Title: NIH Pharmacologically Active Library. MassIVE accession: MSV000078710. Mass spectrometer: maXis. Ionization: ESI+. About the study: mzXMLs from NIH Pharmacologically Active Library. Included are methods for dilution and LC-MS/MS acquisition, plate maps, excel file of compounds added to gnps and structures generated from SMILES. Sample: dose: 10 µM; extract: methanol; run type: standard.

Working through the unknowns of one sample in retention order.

MsmsSpectrum(spectrum="S1", parent_mz=384.1755, retention_time_s=221, mz=[158.119,183.028,209.032,210.037,211.036,219.092,221.108,222.111,247.123,248.127,251.066,253.080,254.083,255.080,256.080,279.096,280.094,384.175], I=[7,4,8,38,7,4,82,14,35,11,6,100,31,10,4,36,6,5], annotation=["C8H16NO2+","","","C13H8NS+ from *C1=Nc2ccccc2Sc2ccccc21","","","","","","","","C15H13N2S+ loss of C6H13NO2","","","","C17H15N2S+ loss of C4H11NO2","","C21H26N3O2S+ precursor"])
Result: [M+H]+ of C21H25N3O2S, probably Quetiapine, OCCOCCN1CCN(C2=Nc3ccccc3Sc3ccccc32)CC1. Class: Benzothiazepines.
Structure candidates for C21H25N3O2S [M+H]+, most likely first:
  Quetiapine, OCCOCCN1CCN(C2=Nc3ccccc3Sc3ccccc32)CC1, p=0.90
  other, p=0.10

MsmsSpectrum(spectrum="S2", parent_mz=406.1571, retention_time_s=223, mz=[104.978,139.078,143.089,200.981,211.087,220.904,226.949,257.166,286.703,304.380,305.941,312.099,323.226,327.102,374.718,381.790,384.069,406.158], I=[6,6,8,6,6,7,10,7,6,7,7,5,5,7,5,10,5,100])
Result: Ion formula C21H25N3NaO2S+; adduct and structure open. Another ion of the same compound would help confirm this.

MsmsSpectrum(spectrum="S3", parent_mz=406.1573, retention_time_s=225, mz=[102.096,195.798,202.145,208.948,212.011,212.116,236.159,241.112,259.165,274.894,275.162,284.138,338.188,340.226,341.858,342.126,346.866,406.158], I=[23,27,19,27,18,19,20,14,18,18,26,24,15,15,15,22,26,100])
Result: Ion formula C21H25N3NaO2S+; adduct and structure open. Another ion of the same compound would help confirm this.

MsmsSpectrum(spectrum="S4", parent_mz=715.4191, retention_time_s=259, mz=[102.133,136.162,153.002,153.020,189.127,239.120,295.987,300.138,316.205,347.240,356.905,367.194,369.204,370.205,371.212,387.213,388.220,389.212], I=[4,3,4,4,3,4,4,4,5,4,4,3,100,32,7,36,7,5], annotation=["","","","","","","","","","C18H35O6+","","","","","","","",""])
Result: Ion formula probably C42H60NaO8+.

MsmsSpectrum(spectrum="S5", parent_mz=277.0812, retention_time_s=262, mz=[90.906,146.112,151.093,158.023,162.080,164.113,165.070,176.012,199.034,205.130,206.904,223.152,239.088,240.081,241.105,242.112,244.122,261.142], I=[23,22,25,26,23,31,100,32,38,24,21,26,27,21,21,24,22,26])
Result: Ion formula probably C19H14Cl+. A better scan would help confirm this. Much of the strong signal is not assigned to this ion.

MsmsSpectrum(spectrum="S6", parent_mz=488.2998, retention_time_s=263, mz=[145.104,242.168,319.226,337.256,338.271,404.187,406.227,412.287,413.262,414.273,450.230,452.272,468.253,470.286,471.291,484.365,486.251,488.298], I=[2,2,3,2,2,2,2,5,10,7,2,2,2,11,4,2,3,100], annotation=["","","","C17H37O6+ loss of C9H6NNa","C20H36NO3+ loss of C6H7NaO3","","","C26H38NO3+ loss of H5NaO3","C24H38NaO4+ loss of C2H5NO2","","","","","C26H41NNaO5+ loss of H2O","","","","C26H43NNaO6+ precursor"])
Result: [M+Na]+ of C26H43NO6; a weak lead is glycocholic acid, CC(CCC(=O)NCC(=O)O)C1CCC2C3C(O)CC4CC(O)CCC4(C)C3CC(O)C12C or something close to it. Class: Steroids and steroid derivatives.

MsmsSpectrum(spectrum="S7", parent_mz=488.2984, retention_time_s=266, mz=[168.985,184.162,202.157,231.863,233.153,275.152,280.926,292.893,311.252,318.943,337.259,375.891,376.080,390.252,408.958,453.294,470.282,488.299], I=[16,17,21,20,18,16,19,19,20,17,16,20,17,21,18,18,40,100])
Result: Ion formula C26H43NNaO6+; adduct and structure open. A better scan would help confirm this.

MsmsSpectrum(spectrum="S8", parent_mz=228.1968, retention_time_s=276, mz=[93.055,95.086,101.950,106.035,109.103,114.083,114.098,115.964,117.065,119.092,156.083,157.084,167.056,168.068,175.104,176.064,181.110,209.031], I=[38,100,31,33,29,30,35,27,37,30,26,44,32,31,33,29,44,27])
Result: Ion formula probably C13H26NO2+. A better scan would help confirm this. Much of the strong signal is not assigned to this ion.

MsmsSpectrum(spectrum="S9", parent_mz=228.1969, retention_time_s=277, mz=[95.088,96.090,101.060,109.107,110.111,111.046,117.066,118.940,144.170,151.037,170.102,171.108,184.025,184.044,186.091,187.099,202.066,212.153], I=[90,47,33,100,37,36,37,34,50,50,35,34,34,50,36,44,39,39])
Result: Ion formula probably C13H26NO2+. A better scan would help confirm this. Much of the strong signal is not assigned to this ion.

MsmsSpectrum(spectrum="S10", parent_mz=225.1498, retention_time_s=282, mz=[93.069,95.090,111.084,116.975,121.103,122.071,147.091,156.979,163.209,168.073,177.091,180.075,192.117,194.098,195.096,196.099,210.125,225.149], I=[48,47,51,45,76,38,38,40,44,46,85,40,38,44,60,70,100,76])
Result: Ion formula probably C13H21O3+. A better scan would help confirm this. Much of the strong signal is not assigned to this ion.

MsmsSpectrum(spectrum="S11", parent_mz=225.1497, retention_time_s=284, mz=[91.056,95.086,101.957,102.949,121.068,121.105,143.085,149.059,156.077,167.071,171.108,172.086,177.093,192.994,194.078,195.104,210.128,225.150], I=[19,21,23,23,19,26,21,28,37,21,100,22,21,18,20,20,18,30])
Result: Ion formula probably C13H21O3+. A better scan would help confirm this. Much of the strong signal is not assigned to this ion.

MsmsSpectrum(spectrum="S12", parent_mz=462.3595, retention_time_s=286, mz=[102.092,121.070,123.115,125.118,140.035,178.872,193.084,205.116,219.135,219.174,246.126,266.174,301.032,314.201,322.239,362.269,363.271,429.854], I=[19,23,23,18,28,22,20,19,21,100,25,31,25,22,22,39,38,19], annotation=["C5H12NO+","","C9H15+","","C6H6NO3+","","C11H13O3+","","C14H19O2+","C15H23O+","","C15H24NO3+ loss of C13H24O","","","C19H32NO3+ loss of C9H16O","C22H36NO3+ loss of C6H12O","C26H35O+ loss of C2H13NO3",""])
Result: Ion formula probably C28H48NO4+.

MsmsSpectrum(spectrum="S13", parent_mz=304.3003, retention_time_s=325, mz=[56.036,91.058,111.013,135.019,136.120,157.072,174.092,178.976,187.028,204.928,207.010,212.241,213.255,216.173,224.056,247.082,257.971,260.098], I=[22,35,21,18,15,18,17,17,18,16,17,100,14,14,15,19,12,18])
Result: Ion formula probably C21H38N+. Much of the strong signal is not assigned to this ion.

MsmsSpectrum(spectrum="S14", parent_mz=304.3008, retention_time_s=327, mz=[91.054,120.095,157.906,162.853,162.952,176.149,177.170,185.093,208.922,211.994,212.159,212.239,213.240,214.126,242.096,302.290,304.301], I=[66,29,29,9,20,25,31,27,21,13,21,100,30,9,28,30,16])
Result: Ion formula C21H38N+; adduct and structure open. Much of the strong signal is not assigned to this ion.

MsmsSpectrum(spectrum="S15", parent_mz=415.2123, retention_time_s=329, mz=[44.985,82.110,102.876,105.070,107.085,112.919,113.062,119.086,120.089,133.021,133.064,134.067,135.066,148.902,151.076,183.118,370.818,373.271], I=[11,11,11,18,9,9,10,10,10,11,100,21,11,11,11,10,10,10], annotation=["","","","C8H9+","C8H11+","","","C9H11+","","","C9H9O+","","","","C9H11O2+","C14H15+","",""])
Result: Likely formula C22H32O6 ([M+Na]+, ion C22H32NaO6+). A better scan would help confirm this.
Structure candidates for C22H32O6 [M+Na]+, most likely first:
  CC(=O)OCC(=CC(=O)O)CCC1C(C=O)=CC(O)C2C(C)(C)CCCC12C, p=0.24
  other, p=0.76

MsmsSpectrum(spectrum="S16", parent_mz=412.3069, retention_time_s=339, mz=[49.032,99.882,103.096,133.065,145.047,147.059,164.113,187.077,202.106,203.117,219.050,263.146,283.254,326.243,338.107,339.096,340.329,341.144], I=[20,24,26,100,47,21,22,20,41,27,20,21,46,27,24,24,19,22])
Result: Ion formula probably C23H42NO5+. Much of the strong signal is not assigned to this ion.

MsmsSpectrum(spectrum="S17", parent_mz=235.1714, retention_time_s=351, mz=[84.011,95.907,105.068,107.049,119.088,121.066,123.045,124.050,133.103,135.082,141.071,149.103,163.077,163.189,179.107,180.108,219.138,235.170], I=[8,7,10,28,8,9,10,6,9,16,9,8,14,7,100,9,11,57], annotation=["","","C8H9+ loss of C7H14O2","C7H7O+ loss of C8H16O","","C8H9O+ loss of C7H14O","C7H7O2+ loss of C8H16","","C10H13+ loss of C5H10O2","C9H11O+ loss of C6H12O","","","","","C11H15O2+ loss of C4H8","","C14H19O2+ loss of CH4","C15H23O2+ precursor"])
Result: Likely formula C15H22O2 ([M+H]+, ion C15H23O2+).

MsmsSpectrum(spectrum="S18", parent_mz=285.1634, retention_time_s=353, mz=[80.028,91.055,95.049,96.054,97.005,105.070,117.071,132.092,141.010,147.116,147.165,148.120,155.031,161.106,173.038,174.039,185.112,229.101], I=[3,9,16,5,8,14,14,6,5,28,3,3,4,3,100,4,5,4], annotation=["","C7H7+ loss of C8H19O3P","","","CH6O3P+ loss of C14H20","C8H9+ loss of C7H17O3P","C9H9+ loss of C6H17O3P","","","C11H15+ loss of C4H11O3P","","","","","C7H10O3P+ loss of C8H16","","","C11H18O3P+ loss of C4H8"])
Result: Likely formula C15H25O3P ([M+H]+, ion C15H26O3P+). A better scan would help confirm this.

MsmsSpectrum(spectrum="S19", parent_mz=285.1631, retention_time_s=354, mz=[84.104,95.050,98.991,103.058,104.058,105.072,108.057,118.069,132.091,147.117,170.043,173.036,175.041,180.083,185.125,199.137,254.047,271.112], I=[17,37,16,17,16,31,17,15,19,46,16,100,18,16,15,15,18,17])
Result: Ion formula C15H26O3P+; adduct and structure open. A better scan would help confirm this. Much of the strong signal is not assigned to this ion.

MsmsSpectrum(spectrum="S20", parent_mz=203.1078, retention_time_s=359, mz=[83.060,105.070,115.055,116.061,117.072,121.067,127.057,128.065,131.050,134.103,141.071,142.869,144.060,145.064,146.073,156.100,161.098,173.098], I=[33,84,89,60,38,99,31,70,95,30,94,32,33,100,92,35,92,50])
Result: Ion formula probably C13H15O2+.

MsmsSpectrum(spectrum="S21", parent_mz=161.0975, retention_time_s=361, mz=[83.916,102.046,103.050,105.070,115.055,116.063,117.066,126.041,128.060,131.051,145.029,145.064,146.075,147.067,148.819,161.101], I=[30,28,37,26,37,57,14,28,23,100,24,25,59,28,14,29], annotation=["","","","C8H9+ loss of C3H4O","C9H7+ loss of C2H6O","","","","","C9H7O+ loss of C2H6","","C10H9O+ loss of CH4","","","",""])
Result: Ion formula probably C11H13O+.

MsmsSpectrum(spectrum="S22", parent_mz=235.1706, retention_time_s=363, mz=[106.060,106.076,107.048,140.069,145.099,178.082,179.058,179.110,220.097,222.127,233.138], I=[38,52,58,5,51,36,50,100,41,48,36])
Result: Ion formula probably C15H23O2+. A better scan would help confirm this. Much of the strong signal is not assigned to this ion.

MsmsSpectrum(spectrum="S23", parent_mz=540.4271, retention_time_s=367, mz=[102.093,123.115,124.120,128.109,128.843,137.148,144.117,193.967,283.263,284.265,300.286,340.319,341.326,366.327,367.349,395.954,422.396,540.423], I=[12,14,9,5,6,5,6,6,30,11,6,100,11,7,6,6,5,6], annotation=["C5H12NO+","C9H15+","","","","","","","C18H35O2+","","C18H38NO2+","C21H42NO2+","","","","","C27H52NO2+ loss of C4H6O4","C31H58NO6+ precursor"])
Result: Likely formula C31H57NO6 ([M+H]+, ion C31H58NO6+). Class: Fatty Acyls.
Structure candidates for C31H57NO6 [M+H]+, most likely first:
  CCCCCCCCCCCCCCCC(=O)OCCN1C(C)(C)CC(OC(=O)CCC(=O)O)CC1(C)C (in silico), p=0.23
  other, p=0.77

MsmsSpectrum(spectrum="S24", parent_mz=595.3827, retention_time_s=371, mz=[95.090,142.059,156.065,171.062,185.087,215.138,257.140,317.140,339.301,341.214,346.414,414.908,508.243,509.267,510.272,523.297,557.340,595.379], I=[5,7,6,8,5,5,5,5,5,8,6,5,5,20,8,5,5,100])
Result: Ion formula probably C33H55O9+. A better scan would help confirm this.

MsmsSpectrum(spectrum="S25", parent_mz=595.3834, retention_time_s=372, mz=[155.067,156.076,170.091,171.066,243.120,257.128,262.101,277.149,331.172,347.164,378.260,408.991,442.281,469.243,509.271,510.287,593.351,595.381], I=[5,4,4,9,5,4,5,4,6,8,4,4,4,5,9,5,4,100], annotation=["","","","C8H11O4+","C12H19O5+","","","","C16H27O7+","","","","","C24H37O9+ loss of C9H18","C27H41O9+ loss of C6H14","","","C33H55O9+ precursor"])
Result: [M+H]+ of C33H54O9; a weak lead is CC(C)CCC(O)C(C)C1C(OC2OC(CO)C(O)C(O)C2O)CC2C3CC=C4CC(O)CCC4(C)C3CC(=O)C21C or something close to it. A better scan would help confirm this.
Structure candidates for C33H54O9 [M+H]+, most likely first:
  CC(C)CCC(O)C(C)C1C(OC2OC(CO)C(O)C(O)C2O)CC2C3CC=C4CC(O)CCC4(C)C3CC(=O)C21C, p=0.32
  other, p=0.68
